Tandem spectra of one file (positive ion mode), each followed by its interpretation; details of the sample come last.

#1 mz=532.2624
peaks = [(70.0654, 64, "C4H8N+"), (74.0603, 28, "C3H8NO+"), (84.0446, 10, "C4H6NO+"), (86.0966, 13, "C5H12N+"), (153.1024, 10, "C8H13N2O+"), (183.1131, 5, "C9H15N2O2+"), (231.0978, 100, "C9H15N2O5+"), (232.1008, 13), (314.1347, 17, "C13H20N3O6+"), (332.1456, 10, "C13H22N3O7+")]
-> Best ion formula, uncertain: C22H38N5O10+. Retention 1.3 min.

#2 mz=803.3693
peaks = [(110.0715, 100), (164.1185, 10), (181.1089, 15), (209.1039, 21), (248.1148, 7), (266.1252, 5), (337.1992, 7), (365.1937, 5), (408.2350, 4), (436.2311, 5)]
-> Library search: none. No confident formula. Low-mass fragments fit 164.1185 C9H14N3+, 110.0715 C5H8N3+. Often a marker: 110.0715 (histidine immonium); isomers are possible. Retention 1.0 min.

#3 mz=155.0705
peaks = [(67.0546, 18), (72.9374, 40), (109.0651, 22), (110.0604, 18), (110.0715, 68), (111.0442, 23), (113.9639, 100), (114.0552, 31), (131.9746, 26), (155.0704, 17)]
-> Best ion formula, uncertain: C8H11O3+. Much of the strong signal is not assigned to this ion. Retention 1.1 min.

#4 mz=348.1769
peaks = [(60.0449, 27, "C2H6NO+"), (86.0966, 32, "C5H12N+"), (116.0708, 17, "C5H10NO2+"), (126.0553, 37, "C6H8NO2+"), (132.1023, 23, "C6H14NO2+"), (154.0502, 31, "C7H8NO3+ (loss of C7H18N2O4)"), (167.0818, 33, "C8H11N2O2+ (loss of C6H15NO5)"), (171.0767, 31, "C7H11N2O3+ (loss of C7H15NO4)"), (189.0875, 100, "C7H13N2O4+ (loss of C7H13NO3)"), (217.0822, 80, "C8H13N2O5+ (loss of C6H13NO2)")]
-> Tentatively Ser-Glu-Ile, CCC(C)C(NC(=O)C(CCC(=O)O)NC(=O)C(N)CO)C(=O)O or a related isomer (C14H25N3O7, [M+H]+). Retention 0.9 min.
Ranked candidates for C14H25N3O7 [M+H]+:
- 0.24 Ser-Glu-Leu, CC(C)CC(NC(=O)C(CCC(=O)O)NC(=O)C(N)CO)C(=O)O
- 0.07 Ser-Glu-Ile, CCC(C)C(NC(=O)C(CCC(=O)O)NC(=O)C(N)CO)C(=O)O
- 0.69 something else

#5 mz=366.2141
peaks = [(86.0966, 10, "C5H12N+"), (110.0715, 84, "C5H8N3+"), (116.0709, 10, "C5H10NO2+"), (138.0666, 10, "C6H8N3O+"), (178.1343, 27, "C10H16N3+ (loss of C7H12N2O4)"), (223.1556, 82, "C11H19N4O+ (loss of C6H9NO3)"), (224.1594, 10), (251.1505, 100, "C12H19N4O2+ (loss of C5H9NO2)"), (252.1542, 16), (366.2147, 7, "C17H28N5O4+ precursor")]
-> Tentatively CC(C)CC(NC(=O)C(N)Cc1cnc[nH]1)C(=O)N1CCCC1C(=O)O or a related isomer (C17H27N5O4, [M+H]+). Retention 1.0 min.
Ranked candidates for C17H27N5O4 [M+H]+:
- 0.26 CC(C)CC(NC(=O)C(N)Cc1cnc[nH]1)C(=O)N1CCCC1C(=O)O
- 0.16 CCC(C)C(NC(=O)C(N)Cc1cnc[nH]1)C(=O)N1CCCC1C(=O)O
- 0.58 something else

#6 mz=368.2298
peaks = [(72.0811, 14, "C4H10N+"), (110.0715, 100, "C5H8N3+"), (164.1185, 13, "C9H14N3+"), (166.0614, 59, "C7H8N3O2+"), (209.1402, 19, "C10H17N4O+ (loss of C7H13NO3)"), (220.1083, 36, "C11H14N3O2+ (loss of C6H16N2O2)"), (237.1348, 89, "C11H17N4O2+ (loss of C6H13NO2)"), (251.1505, 14, "C12H19N4O2+ (loss of C5H11NO2)"), (269.1611, 50, "C12H21N4O3+ (loss of C5H9NO)"), (368.2296, 26, "C17H30N5O4+ precursor")]
-> Tentatively CC(C)CC(NC(=O)C(Cc1cnc[nH]1)NC(=O)C(N)C(C)C)C(=O)O or a related isomer (C17H29N5O4, [M+H]+). Class: Polypeptides. Retention 1.2 min.
Ranked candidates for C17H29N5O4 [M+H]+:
- 0.12 CCC(C)C(NC(=O)C(Cc1cnc[nH]1)NC(=O)C(N)C(C)C)C(=O)O
- 0.12 CC(C)CC(NC(=O)C(Cc1cnc[nH]1)NC(=O)C(N)C(C)C)C(=O)O
- 0.76 something else

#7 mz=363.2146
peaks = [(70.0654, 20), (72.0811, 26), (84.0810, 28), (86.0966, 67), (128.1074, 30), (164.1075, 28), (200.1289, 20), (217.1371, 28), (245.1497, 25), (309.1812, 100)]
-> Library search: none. No confident formula. Low-mass fragments fit 164.1075 C10H14NO+, 128.1074 C7H14NO+, 86.0966 C5H12N+, 84.0810 C5H10N+, 72.0811 C4H10N+, 70.0654 C4H8N+. Often a marker: 86.0966 (leucine or isoleucine immonium), 84.0810 (lysine or pipecolate immonium), 70.0654 (proline immonium); isomers are possible. Retention 1.1 min.

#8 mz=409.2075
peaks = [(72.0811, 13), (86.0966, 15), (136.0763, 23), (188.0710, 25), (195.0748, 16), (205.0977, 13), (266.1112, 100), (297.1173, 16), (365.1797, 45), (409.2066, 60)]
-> Best ion formula, uncertain: C19H29N4O6+. This scan alone may not settle the call. Retention 1.1 min.

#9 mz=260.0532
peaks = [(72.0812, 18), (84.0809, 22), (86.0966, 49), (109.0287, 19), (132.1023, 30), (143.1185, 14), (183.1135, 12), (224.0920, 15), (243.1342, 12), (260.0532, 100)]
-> The ion is C11H11NNaO5+. This ion alone may not settle the call. Retention 1.0 min.

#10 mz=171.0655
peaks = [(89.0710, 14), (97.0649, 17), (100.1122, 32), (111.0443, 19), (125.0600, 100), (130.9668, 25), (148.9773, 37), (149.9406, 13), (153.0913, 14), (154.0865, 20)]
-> Likely formula C8H10O4 ([M+H]+, ion C8H11O4+). Much of the strong signal is not assigned to this ion. Retention 1.1 min.

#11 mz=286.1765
peaks = [(70.0655, 100, "C4H8N+"), (72.0811, 12, "C4H10N+"), (86.0966, 11, "C5H12N+"), (116.0709, 11, "C5H10NO2+ (loss of C8H14N2O2)"), (141.1026, 35, "C7H13N2O+ (loss of C6H11NO3)"), (143.1182, 6, "C7H15N2O+ (loss of C6H9NO3)"), (169.0974, 34, "C8H13N2O2+ (loss of C5H11NO2)"), (185.1653, 6, "C10H21N2O+ (loss of C3H3NO3)"), (189.1238, 8, "C8H17N2O3+ (loss of C5H7NO)"), (286.1765, 12, "C13H24N3O4+ precursor")]
-> Tentatively Ala-Pro-Val, CC(N)C(=O)N1CCCC1C(=O)NC(C(=O)O)C(C)C or a related isomer (C13H23N3O4, [M+H]+). Retention 0.6 min.
Ranked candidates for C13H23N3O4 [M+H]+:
- 0.61 Ala-Pro-Val, CC(N)C(=O)N1CCCC1C(=O)NC(C(=O)O)C(C)C
- 0.39 something else

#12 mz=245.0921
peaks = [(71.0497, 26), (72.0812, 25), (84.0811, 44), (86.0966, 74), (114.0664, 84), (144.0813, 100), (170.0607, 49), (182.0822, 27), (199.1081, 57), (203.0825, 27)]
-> The ion is C13H13N2O3+. This scan alone may not settle the call. Retention 1.2 min.

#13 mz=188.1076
peaks = [(58.0657, 6, "C3H8N+ (loss of C9H6O)"), (72.0811, 2, "C4H10N+ (loss of C8H4O)"), (86.0966, 1), (118.0654, 2, "C8H8N+ (loss of C4H6O)"), (144.0812, 8, "C10H10N+ (loss of C2H4O)"), (145.0845, 1), (146.0604, 13, "C9H8NO+ (loss of C3H6)"), (147.0637, 1), (162.0551, 7), (188.1075, 100, "C12H14NO+ precursor")]
-> Best ion formula, uncertain: C12H14NO+. This scan alone may not settle the call. Retention 1.5 min.

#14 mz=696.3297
peaks = [(85.0286, 27, "C4H5O2+"), (87.0442, 9, "C4H7O2+"), (97.0285, 35, "C5H5O2+"), (101.0600, 13, "C5H9O2+"), (113.0600, 23, "C6H9O2+"), (143.0706, 100, "C7H11O3+"), (155.0706, 9, "C8H11O3+"), (161.0810, 11, "C7H13O4+"), (185.0817, 18, "C9H13O4+"), (203.0921, 12, "C9H15O5+")]
-> Likely formula C27H50O19 ([M+NH4]+, ion C27H54NO19+). Retention 1.1 min.

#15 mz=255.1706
peaks = [(62.0605, 78, "C2H8NO+ (loss of C11H15NO2)"), (70.0655, 18, "C4H8N+ (loss of C9H15NO3)"), (84.0810, 8, "C5H10N+ (loss of C8H13NO3)"), (107.0493, 32, "C7H7O+ (loss of C6H16N2O2)"), (110.0715, 22), (120.0811, 8, "C8H10N+ (loss of C5H13NO3)"), (156.0771, 11), (193.0867, 9), (210.1131, 100, "C11H16NO3+ (loss of C2H7N)"), (211.1167, 10)]
-> Best ion formula, uncertain: C13H23N2O3+. Retention 1.2 min.

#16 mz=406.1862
peaks = [(84.0810, 11, "C5H10N+"), (86.0966, 11, "C5H12N+"), (87.0442, 92, "C4H7O2+"), (107.0493, 65, "C7H7O+"), (108.0526, 9), (127.0393, 12, "C6H7O3+"), (155.0342, 23, "C7H7O4+"), (193.0865, 100, "C11H13O3+"), (194.0899, 19), (406.1865, 33, "C21H28NO7+ precursor")]
-> Best ion formula, uncertain: C21H28NO7+. Retention 1.4 min.

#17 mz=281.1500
peaks = [(69.0703, 12, "C5H9+"), (70.0655, 15, "C4H8N+"), (72.0810, 13, "C4H10N+"), (86.0966, 10, "C5H12N+ (loss of C9H9NO4)"), (88.0394, 11, "C3H6NO2+ (loss of C11H15NO2)"), (90.0552, 19, "C3H8NO2+ (loss of C11H13NO2)"), (96.0445, 57, "C5H6NO+ (loss of C9H15NO3)"), (120.0811, 11, "C8H10N+ (loss of C6H11NO4)"), (134.0970, 10, "C9H12N+ (loss of C5H9NO4)"), (281.1494, 100, "C14H21N2O4+ precursor")]
-> Best ion formula, uncertain: C14H21N2O4+. This scan alone may not settle the call. Retention 1.4 min.

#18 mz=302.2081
peaks = [(70.0655, 10, "C4H8N+"), (72.0812, 42, "C4H10N+"), (84.0810, 11, "C5H10N+"), (86.0966, 100, "C5H12N+"), (116.0709, 22, "C5H10NO2+ (loss of C9H18N2O2)"), (145.0975, 19, "C6H13N2O2+ (loss of C8H15NO2)"), (157.1339, 20, "C8H17N2O+ (loss of C6H11NO3)"), (173.0924, 10, "C7H13N2O3+ (loss of C7H15NO)"), (185.1654, 43, "C10H21N2O+ (loss of C4H7NO3)"), (213.1604, 15, "C11H21N2O2+ (loss of C3H7NO2)")]
-> Tentatively Val-Ala-Ile, CCC(C)C(NC(=O)C(C)NC(=O)C(N)C(C)C)C(=O)O or a related isomer (C14H27N3O4, [M+H]+). Class: Polypeptides. Retention 0.9 min.

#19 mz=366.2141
peaks = [(86.0966, 9, "C5H12N+"), (110.0715, 84, "C5H8N3+"), (116.0708, 8, "C5H10NO2+"), (120.0811, 11, "C8H10N+"), (138.0667, 10, "C6H8N3O+"), (178.1342, 27, "C10H16N3+ (loss of C7H12N2O4)"), (223.1555, 87, "C11H19N4O+ (loss of C6H9NO3)"), (224.1592, 10), (251.1504, 100, "C12H19N4O2+ (loss of C5H9NO2)"), (252.1541, 14)]
-> Tentatively CC(C)CC(NC(=O)C(N)Cc1cnc[nH]1)C(=O)N1CCCC1C(=O)O or a related isomer (C17H27N5O4, [M+H]+). Retention 0.6 min.
Ranked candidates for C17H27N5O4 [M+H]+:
- 0.38 CC(C)CC(NC(=O)C(N)Cc1cnc[nH]1)C(=O)N1CCCC1C(=O)O
- 0.16 CCC(C)C(NC(=O)C(N)Cc1cnc[nH]1)C(=O)N1CCCC1C(=O)O
- 0.46 something else

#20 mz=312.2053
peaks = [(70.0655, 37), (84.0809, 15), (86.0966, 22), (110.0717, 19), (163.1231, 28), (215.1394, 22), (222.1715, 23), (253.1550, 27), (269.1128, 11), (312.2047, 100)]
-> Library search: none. No confident formula. Low-mass fragments fit 163.1231 C10H15N2+, 110.0717 C5H8N3+, 86.0966 C5H12N+, 84.0809 C5H10N+, 70.0655 C4H8N+. Often a marker: 110.0717 (histidine immonium), 86.0966 (leucine or isoleucine immonium), 84.0809 (lysine or pipecolate immonium); isomers are possible. Retention 0.7 min.

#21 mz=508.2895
peaks = [(110.0715, 13, "C5H8N3+"), (166.0610, 9, "C7H8N3O2+"), (181.1086, 14, "C8H13N4O+"), (187.1081, 19, "C8H15N2O3+"), (192.0773, 22, "C9H10N3O2+"), (209.1037, 100, "C9H13N4O2+"), (210.1077, 9), (304.1774, 10, "C15H22N5O2+"), (322.1875, 59, "C15H24N5O3+ (loss of C8H14N2O3)"), (323.1911, 11)]
-> Likely formula C23H37N7O6 ([M+H]+, ion C23H38N7O6+). Retention 0.9 min.

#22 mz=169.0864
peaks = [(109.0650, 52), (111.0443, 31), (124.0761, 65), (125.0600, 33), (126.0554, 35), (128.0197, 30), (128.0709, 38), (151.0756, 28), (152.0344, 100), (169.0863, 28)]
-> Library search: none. No confident formula. Losses from the precursor: H2O to 151.0756, C2H4O2 to 109.0650. Low-mass fragments fit 128.0709 C6H10NO2+, 126.0554 C6H8NO2+, 125.0600 C7H9O2+, 124.0761 C7H10NO+, 111.0443 C6H7O2+, 109.0650 C7H9O+. Retention 1.4 min.

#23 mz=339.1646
peaks = [(70.0655, 4, "C4H8N+"), (84.0810, 8, "C5H10N+"), (86.0966, 9, "C5H12N+"), (120.0813, 8, "C8H10N+"), (155.0431, 16, "C4H8N2NaO3+ (loss of C9H16N2O2)"), (177.1028, 6, "C10H13N2O+ (loss of C3H11N2NaO4)"), (209.0541, 5, "C7H10N2NaO4+ (loss of C6H14N2O)"), (226.0801, 92, "C7H13N3NaO4+ (loss of C6H11NO)"), (227.0840, 8), (339.1646, 100, "C13H24N4NaO5+ precursor")]
-> Likely formula C13H24N4O5 ([M+Na]+, ion C13H24N4NaO5+). Retention 0.7 min.

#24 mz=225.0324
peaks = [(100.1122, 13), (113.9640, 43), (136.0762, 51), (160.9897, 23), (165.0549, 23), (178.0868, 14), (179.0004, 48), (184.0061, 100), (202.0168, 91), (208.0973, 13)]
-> Probably not a sample metabolite as such: iron adduct ion, FeC8H13N2O2+. Retention 1.2 min.

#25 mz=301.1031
peaks = [(70.0655, 36, "C4H8N+"), (72.0811, 17, "C4H10N+"), (84.0810, 35, "C5H10N+"), (86.0966, 74, "C5H12N+"), (105.0701, 38, "C8H9+ (loss of C4H8N2O7)"), (130.0869, 22, "C6H12NO2+ (loss of C6H5NO5)"), (172.0757, 15, "C11H10NO+ (loss of CH7NO6)"), (204.0661, 19, "C11H10NO3+ (loss of CH7NO4)"), (248.0556, 28, "C12H10NO5+ (loss of 2 H2O + NH3)"), (266.0661, 100, "C12H12NO6+ (loss of H2O + NH3)")]
-> Tentatively O=C(O)CCC(Nc1c(O)cccc1C(=O)O)C(=O)O or a related isomer (C12H13NO7, [M+NH4]+). Retention 1.1 min.
Ranked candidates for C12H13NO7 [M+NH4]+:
- 0.26 O=C(O)CCC(Nc1c(O)cccc1C(=O)O)C(=O)O
- 0.21 O=C(O)CCC(Nc1cc(C(=O)O)ccc1O)C(=O)O
- 0.53 something else

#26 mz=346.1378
peaks = [(70.0655, 11, "C4H8N+"), (72.0811, 16, "C4H10N+"), (84.0810, 15, "C5H10N+"), (86.0964, 9, "C5H12N+"), (167.0818, 100, "C8H11N2O2+ (loss of C7H10NNaO3)"), (188.0688, 10, "C9H11NNaO2+ (loss of C6H10N2O3)"), (199.0697, 43, "C6H12N2NaO4+ (loss of C9H9NO)"), (273.1236, 36, "C15H17N2O3+ (loss of H4NNaO2)"), (301.1183, 10), (346.1374, 47, "C15H21N3NaO5+ precursor")]
-> Tentatively Ala-Ser-Phe, CC(N)C(=O)NC(CO)C(=O)NC(Cc1ccccc1)C(=O)O or a related isomer (C15H21N3O5, [M+Na]+). Class: Polypeptides. This ion alone may not settle the call. Retention 1.2 min.

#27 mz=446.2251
peaks = [(86.0966, 28, "C5H12N+"), (87.0555, 34, "C3H7N2O+"), (102.0551, 91, "C4H8NO2+"), (115.0505, 100, "C4H7N2O2+"), (130.0503, 18, "C5H8NO3+"), (132.1023, 38, "C6H14NO2+"), (201.0877, 36, "C8H13N2O4+"), (203.1395, 33, "C9H19N2O3+"), (244.0930, 52, "C9H14N3O5+"), (315.1301, 27, "C12H19N4O6+ (loss of C6H13NO2)")]
-> Tentatively CC(C)CC(NC(=O)C(C)NC(=O)C(CCC(=O)O)NC(=O)CNC(=O)CN)C(=O)O or a related isomer (C18H31N5O8, [M+H]+). Class: Carboxylic acids and derivatives. Retention 1.3 min.
Ranked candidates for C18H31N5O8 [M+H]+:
- 0.18 CC(C)CC(NC(=O)C(C)NC(=O)C(CCC(=O)O)NC(=O)CNC(=O)CN)C(=O)O
- 0.82 something else

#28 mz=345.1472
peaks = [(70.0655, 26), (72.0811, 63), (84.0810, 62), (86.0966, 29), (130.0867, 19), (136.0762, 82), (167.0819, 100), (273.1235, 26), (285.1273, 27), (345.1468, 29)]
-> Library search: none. Tentative formulas, best first: C15H25N2O5S+ (score 0.14, explains 88%). Losses from the precursor: C2H4O2 to 285.1273. Low-mass fragments fit 167.0819 C8H11N2O2+, 136.0762 C8H10NO+, 130.0867 C6H12NO2+, 86.0966 C5H12N+, 84.0810 C5H10N+, 72.0811 C4H10N+, 70.0655 C4H8N+. Often a marker: 136.0762 (tyrosine immonium), 86.0966 (leucine or isoleucine immonium), 84.0810 (lysine or pipecolate immonium); isomers are possible. Retention 1.1 min.

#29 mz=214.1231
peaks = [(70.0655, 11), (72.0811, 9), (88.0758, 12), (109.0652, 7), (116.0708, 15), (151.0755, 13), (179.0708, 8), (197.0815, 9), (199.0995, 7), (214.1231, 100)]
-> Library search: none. No confident formula. Low-mass fragments fit 109.0652 C7H9O+, 70.0655 C4H8N+. Often a marker: 70.0655 (proline immonium); isomers are possible. Retention 1.1 min.

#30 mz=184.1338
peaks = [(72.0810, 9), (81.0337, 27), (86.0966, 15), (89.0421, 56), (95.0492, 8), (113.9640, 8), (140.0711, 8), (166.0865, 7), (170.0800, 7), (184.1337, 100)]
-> Best ion formula, uncertain: C10H18NO2+. May be an in-source fragment. Retention 0.6 min.

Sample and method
Species: Homo sapiens
Mass spectrometer: Q Exactive
Study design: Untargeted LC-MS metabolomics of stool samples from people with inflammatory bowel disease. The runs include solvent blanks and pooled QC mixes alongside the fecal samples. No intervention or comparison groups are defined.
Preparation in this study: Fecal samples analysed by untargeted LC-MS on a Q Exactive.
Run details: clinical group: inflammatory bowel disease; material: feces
Title: IBD Stool Samples Metabolomics
